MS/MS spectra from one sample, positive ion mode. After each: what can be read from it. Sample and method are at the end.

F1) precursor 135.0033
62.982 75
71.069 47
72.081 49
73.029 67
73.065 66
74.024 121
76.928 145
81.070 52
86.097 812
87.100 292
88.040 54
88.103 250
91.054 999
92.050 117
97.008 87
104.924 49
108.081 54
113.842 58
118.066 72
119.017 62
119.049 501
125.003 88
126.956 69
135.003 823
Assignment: No annotation. Observed at 0.4 min.

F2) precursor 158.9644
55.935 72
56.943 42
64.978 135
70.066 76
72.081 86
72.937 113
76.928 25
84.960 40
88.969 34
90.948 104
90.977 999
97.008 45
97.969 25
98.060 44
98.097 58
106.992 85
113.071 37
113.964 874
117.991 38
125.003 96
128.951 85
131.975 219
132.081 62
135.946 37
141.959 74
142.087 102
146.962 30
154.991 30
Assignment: Reads as inorganic or metal-containing ion. Observed at 0.4 min.

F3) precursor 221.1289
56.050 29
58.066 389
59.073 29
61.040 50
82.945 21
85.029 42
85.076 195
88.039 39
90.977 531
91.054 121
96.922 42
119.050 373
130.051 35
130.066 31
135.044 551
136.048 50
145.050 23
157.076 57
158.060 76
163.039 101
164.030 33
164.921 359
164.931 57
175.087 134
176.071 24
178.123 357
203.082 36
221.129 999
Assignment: Ion C12H17N2O2+, likely [M+H]+ of C12H16N2O2; structure open. Observed at 0.4 min.
Chance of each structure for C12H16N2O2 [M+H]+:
Methylenedioxybenzylpiperazine, c1cc2c(cc1CN1CCNCC1)OCO2: 0.20
none of these: 0.80
Peak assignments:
m/z 221.129 precursor
m/z 178.123 C11H16NO+
m/z 176.071 C10H10NO2+
m/z 175.087 C10H11N2O+
m/z 158.060 C10H8NO+
m/z 157.076 C10H9N2+
m/z 135.044 C8H7O2+
m/z 130.066 C9H8N+
m/z 119.050 C8H7O+
m/z 91.054 C7H7+
m/z 88.039 C3H6NO2+
m/z 85.076 C4H9N2+
m/z 85.029 C4H5O2+
m/z 58.066 C3H8N+
m/z 56.050 C3H6N+

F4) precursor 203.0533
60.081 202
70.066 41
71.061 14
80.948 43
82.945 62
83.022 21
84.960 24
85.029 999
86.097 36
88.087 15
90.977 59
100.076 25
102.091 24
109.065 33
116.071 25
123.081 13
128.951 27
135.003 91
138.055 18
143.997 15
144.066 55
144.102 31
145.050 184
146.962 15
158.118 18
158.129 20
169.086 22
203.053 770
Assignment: Best ion formula, uncertain: C6H12NaO6+. Observed at 0.4 min.
Peak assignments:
m/z 203.053 precursor
m/z 145.050 C6H9O4+
m/z 85.029 C4H5O2+

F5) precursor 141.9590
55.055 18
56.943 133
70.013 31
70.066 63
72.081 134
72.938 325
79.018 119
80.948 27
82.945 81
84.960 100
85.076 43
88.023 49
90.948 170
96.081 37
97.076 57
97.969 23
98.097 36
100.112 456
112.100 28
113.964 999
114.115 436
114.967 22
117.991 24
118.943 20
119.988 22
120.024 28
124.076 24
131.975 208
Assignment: Reads as inorganic or metal-containing ion. Observed at 0.4 min.

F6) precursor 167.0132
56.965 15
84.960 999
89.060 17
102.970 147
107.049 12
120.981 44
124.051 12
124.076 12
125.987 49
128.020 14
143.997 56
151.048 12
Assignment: Reads as inorganic or metal-containing ion. Observed at 0.5 min.

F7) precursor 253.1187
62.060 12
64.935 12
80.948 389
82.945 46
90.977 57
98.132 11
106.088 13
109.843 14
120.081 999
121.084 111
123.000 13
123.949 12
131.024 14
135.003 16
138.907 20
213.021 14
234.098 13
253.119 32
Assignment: Likely H-Phe-Ser-OH, NC(Cc1ccccc1)C(=O)NC(CO)C(=O)O or a close isomer (C12H16N2O4, [M+H]+). Class: Carboxylic acids and derivatives. Observed at 0.5 min.
Chance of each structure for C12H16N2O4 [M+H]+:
H-Phe-Ser-OH, NC(Cc1ccccc1)C(=O)NC(CO)C(=O)O: 0.73
none of these: 0.27
Peak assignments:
m/z 253.119 precursor
m/z 120.081 C8H10N+

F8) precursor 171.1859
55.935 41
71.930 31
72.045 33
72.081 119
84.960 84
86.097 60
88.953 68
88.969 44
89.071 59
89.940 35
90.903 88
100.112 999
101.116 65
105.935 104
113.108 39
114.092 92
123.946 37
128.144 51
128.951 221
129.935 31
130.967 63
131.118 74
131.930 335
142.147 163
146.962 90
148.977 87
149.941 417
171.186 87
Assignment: Ion C10H23N2+, likely [M+H]+ of C10H22N2; structure open. Observed at 0.5 min.
Peak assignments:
m/z 171.186 precursor
m/z 128.144 C8H18N+
m/z 100.112 C6H14N+
m/z 86.097 C5H12N+
m/z 72.081 C4H10N+

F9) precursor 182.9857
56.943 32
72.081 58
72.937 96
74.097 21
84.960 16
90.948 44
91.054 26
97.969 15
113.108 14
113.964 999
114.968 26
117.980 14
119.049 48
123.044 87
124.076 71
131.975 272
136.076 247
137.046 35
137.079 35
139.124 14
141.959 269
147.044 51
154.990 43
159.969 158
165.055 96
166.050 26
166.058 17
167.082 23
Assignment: Reads as iron adduct ion (FeC5H7N2O2+). Observed at 0.5 min.

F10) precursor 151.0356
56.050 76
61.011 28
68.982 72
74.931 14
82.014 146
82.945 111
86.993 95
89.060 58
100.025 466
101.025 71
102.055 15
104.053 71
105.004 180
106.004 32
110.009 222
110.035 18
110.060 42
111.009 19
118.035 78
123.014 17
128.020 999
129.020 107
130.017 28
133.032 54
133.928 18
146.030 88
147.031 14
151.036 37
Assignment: Reads as magnesium adduct ion (MgC5H7N2O2+). Observed at 0.5 min.

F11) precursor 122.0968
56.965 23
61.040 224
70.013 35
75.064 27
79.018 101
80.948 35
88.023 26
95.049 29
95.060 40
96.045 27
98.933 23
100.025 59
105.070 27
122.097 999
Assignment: Best ion formula, uncertain: C8H12N+. A better scan would help confirm this. Observed at 0.5 min.

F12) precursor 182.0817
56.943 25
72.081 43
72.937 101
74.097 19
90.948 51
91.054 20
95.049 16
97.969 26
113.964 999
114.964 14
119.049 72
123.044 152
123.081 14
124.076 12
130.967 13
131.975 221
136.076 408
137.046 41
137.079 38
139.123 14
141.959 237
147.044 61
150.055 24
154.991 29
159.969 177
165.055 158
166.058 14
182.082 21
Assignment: Ion formula C9H12NO3+; adduct and structure open. Much of the strong signal is not assigned to this ion. Observed at 0.5 min.

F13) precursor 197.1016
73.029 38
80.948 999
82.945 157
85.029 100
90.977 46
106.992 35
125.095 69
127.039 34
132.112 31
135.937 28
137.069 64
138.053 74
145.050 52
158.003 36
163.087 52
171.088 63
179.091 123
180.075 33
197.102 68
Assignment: Ion formula C6H14N4NaO2+; adduct and structure open. This ion alone may not settle the call. Much of the strong signal is not assigned to this ion. Observed at 0.5 min.

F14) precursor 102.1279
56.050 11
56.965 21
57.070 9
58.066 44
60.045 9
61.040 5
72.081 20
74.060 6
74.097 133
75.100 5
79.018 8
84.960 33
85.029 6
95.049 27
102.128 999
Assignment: [M+H]+ of C6H15N, probably Triethylamine, CCN(CC)CC. Class: Organonitrogen compounds. A better scan would help confirm this. Observed at 0.5 min.
Chance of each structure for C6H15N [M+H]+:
Triethylamine, CCN(CC)CC: 0.71
none of these: 0.29
Peak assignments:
m/z 102.128 precursor
m/z 74.097 C4H12N+
m/z 72.081 C4H10N+
m/z 58.066 C3H8N+
m/z 57.070 C4H9+

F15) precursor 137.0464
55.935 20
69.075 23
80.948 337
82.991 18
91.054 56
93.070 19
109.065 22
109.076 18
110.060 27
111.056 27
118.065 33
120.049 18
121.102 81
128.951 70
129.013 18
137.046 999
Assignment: Ion formula C5H5N4O+; adduct and structure open. Observed at 0.5 min.

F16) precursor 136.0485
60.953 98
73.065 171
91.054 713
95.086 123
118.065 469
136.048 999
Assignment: Fragments with one fitting formula: 73.065 C4H9O+. Observed at 0.5 min.

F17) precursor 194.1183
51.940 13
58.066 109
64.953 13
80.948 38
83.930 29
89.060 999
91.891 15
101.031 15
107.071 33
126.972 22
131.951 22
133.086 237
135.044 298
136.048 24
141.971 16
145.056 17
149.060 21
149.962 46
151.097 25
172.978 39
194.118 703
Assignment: Best ion formula, uncertain: C11H16NO2+. Observed at 0.5 min.
Chance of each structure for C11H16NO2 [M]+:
(3-carboxyphenyl)methyl-trimethylazanium, C[N+](C)(C)Cc1cccc(C(=O)O)c1: 0.38
(4-carboxyphenyl)methyl-trimethylazanium, C[N+](C)(C)Cc1ccc(C(=O)O)cc1: 0.05
none of these: 0.57
Peak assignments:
m/z 194.118 precursor
m/z 135.044 C8H7O2+
m/z 58.066 C3H8N+

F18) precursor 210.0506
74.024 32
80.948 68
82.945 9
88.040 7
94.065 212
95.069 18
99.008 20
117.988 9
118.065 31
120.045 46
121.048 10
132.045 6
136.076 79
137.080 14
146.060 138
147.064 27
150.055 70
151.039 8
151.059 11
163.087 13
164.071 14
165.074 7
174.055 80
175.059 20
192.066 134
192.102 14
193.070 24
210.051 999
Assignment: Fragments with one fitting formula: 99.008 C4H3O3+, 74.024 C2H4NO2+. Observed at 0.5 min.

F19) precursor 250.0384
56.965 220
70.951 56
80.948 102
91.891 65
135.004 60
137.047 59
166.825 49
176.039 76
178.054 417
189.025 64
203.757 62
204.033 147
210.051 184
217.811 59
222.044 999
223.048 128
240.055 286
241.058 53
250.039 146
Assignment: Reads as calcium adduct ion (CaC10H12NO4+). Observed at 0.5 min.

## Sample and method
Sample origin: Homo sapiens
MS platform: Q Exactive
Material: serum
Data set: U19 T1000 Serum Untargeted Metabolomics
Tags: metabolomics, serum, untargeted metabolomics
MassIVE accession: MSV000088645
